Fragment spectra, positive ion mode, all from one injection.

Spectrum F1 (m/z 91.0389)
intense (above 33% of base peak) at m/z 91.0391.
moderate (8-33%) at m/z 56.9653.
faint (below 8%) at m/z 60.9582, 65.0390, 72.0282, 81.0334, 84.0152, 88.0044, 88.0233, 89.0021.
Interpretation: Tentative composition C3H7O3+. The call may need more than this one scan.

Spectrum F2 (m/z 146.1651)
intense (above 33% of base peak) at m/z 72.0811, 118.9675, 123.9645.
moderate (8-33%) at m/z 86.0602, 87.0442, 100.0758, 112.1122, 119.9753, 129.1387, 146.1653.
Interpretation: Tentatively spermidine, NCCCCNCCCN or a related isomer (C7H19N3, [M+H]+).

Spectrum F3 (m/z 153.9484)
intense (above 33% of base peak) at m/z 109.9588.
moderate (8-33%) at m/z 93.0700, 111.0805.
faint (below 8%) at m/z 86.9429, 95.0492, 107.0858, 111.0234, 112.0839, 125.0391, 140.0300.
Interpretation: Likely inorganic or metal-containing ion.

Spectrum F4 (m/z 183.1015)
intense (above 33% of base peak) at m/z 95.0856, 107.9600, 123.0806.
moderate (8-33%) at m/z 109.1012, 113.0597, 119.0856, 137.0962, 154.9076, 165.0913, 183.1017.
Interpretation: Ion C10H15O3+, likely [M+H]+ of C10H14O3; structure open.
Peak assignments: 183.1017 = C10H15O3+ precursor; 165.0913 = C10H13O2+ loss of H2O; 137.0962 = C9H13O+ loss of CH2O2; 123.0806 = C8H11O+ loss of C2H4O2; 119.0856 = C9H11+ loss of CH2O2 + H2O; 113.0597 = C6H9O2+ loss of C4H6O; 109.1012 = C8H13+ loss of C2H2O3; 95.0856 = C7H11+ loss of C3H4O3

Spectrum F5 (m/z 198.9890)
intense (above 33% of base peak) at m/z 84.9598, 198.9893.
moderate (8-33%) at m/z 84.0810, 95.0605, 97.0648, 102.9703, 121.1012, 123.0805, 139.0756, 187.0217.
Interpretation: No confident formula. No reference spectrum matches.

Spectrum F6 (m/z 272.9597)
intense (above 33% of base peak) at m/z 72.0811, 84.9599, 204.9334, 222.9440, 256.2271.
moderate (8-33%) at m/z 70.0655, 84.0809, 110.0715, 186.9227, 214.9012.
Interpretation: Small ions: 72.0811 C4H10N+, 70.0655 C4H8N+. No confident formula. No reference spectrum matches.

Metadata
Acquired on: Q Exactive
This injection: run type: standard; method: Q Exactive, positive mode; material: chemical standard
Project: MSMS-Chooser Methods - Q Exactive
